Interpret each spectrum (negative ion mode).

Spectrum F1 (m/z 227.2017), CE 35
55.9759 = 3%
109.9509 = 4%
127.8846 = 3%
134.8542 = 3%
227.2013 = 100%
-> Best ion formula, uncertain: C14H27O2-. Observed at 111 s.

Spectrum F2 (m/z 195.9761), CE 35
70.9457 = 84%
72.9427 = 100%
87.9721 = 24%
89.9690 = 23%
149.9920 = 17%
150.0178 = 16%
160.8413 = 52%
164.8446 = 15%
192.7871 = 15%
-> Reads as inorganic or metal-containing ion. Observed at 111 s.

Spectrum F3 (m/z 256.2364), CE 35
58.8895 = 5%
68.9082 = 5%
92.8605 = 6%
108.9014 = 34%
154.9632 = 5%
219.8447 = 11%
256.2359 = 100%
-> Best ion formula, uncertain: C16H31O2-. What was isolated is the M+1 isotope of that ion. Observed at 112 s.

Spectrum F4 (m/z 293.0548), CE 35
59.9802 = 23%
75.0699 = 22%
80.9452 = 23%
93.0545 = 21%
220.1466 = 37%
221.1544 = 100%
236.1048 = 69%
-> Composition C10H14ClN2O6-; not identified further. A better scan would help confirm this. Much of the strong signal is not assigned to this ion. Observed at 114 s.

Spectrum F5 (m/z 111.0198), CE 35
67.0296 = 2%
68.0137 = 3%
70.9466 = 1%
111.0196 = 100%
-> Likely formula C4H4N2O2 ([M-H]-, ion C4H3N2O2-). Observed at 111 s.
Assigned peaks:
67.0296 C3H3N2- (CO2 lost)
68.0137 C3H2NO- (HNCO lost)
111.0196 C4H3N2O2- precursor
Possible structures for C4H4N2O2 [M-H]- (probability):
Uracil, O=c1cc[nH]c(=O)[nH]1: 0.26
other: 0.74

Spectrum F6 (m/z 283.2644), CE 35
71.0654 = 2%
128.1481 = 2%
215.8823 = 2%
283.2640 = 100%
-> Best ion formula, uncertain: C18H35O2-. Observed at 111 s.

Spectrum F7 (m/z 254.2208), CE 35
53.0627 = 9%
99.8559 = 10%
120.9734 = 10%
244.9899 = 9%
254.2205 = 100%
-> Best ion formula, uncertain: C16H29O2-. What was isolated is the M+1 isotope of that ion. Observed at 114 s.

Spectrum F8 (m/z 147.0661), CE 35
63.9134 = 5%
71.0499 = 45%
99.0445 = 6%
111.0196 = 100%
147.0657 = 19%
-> Composition C6H11O4-; not identified further. Much of the strong signal is not assigned to this ion. Observed at 112 s.

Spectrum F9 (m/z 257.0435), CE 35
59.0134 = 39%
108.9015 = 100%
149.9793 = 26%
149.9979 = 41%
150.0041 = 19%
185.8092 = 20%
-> Reads as inorganic or metal-containing ion. A better scan would help confirm this. Observed at 114 s.

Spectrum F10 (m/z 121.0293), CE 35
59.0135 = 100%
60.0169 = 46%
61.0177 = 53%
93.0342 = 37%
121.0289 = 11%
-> Likely formula C7H6O2 ([M-H]-, ion C7H5O2-). Observed at 114 s.

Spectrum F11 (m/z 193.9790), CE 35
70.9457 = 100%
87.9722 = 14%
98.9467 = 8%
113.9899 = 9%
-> Reads as inorganic or metal-containing ion. Observed at 112 s.

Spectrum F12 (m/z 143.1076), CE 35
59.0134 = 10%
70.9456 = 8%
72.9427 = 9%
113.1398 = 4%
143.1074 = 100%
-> Best ion formula, uncertain: C8H15O2-. Observed at 113 s.

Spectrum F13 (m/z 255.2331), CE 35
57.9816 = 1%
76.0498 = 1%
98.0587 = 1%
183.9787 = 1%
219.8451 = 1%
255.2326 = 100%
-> Best ion formula, uncertain: C16H31O2-. Observed at 111 s.

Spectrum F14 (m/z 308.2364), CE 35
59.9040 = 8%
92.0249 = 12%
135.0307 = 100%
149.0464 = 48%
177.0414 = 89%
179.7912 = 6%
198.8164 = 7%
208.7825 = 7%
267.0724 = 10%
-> Unassigned. Observed at 114 s.

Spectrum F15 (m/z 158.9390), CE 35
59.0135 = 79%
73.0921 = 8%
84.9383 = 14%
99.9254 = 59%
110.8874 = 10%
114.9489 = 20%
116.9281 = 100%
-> Reads as inorganic or metal-containing ion. Observed at 110 s.

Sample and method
Organism: Vibrio cholerae
Acquired on: Thermo Fusion Orbitrap
Study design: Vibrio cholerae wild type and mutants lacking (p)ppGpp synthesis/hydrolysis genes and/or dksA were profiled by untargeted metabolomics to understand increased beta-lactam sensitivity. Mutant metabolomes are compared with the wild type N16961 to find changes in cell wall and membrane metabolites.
Strain: N16961 background
Method: hilic neg
Material: bacterial cells
Dataset: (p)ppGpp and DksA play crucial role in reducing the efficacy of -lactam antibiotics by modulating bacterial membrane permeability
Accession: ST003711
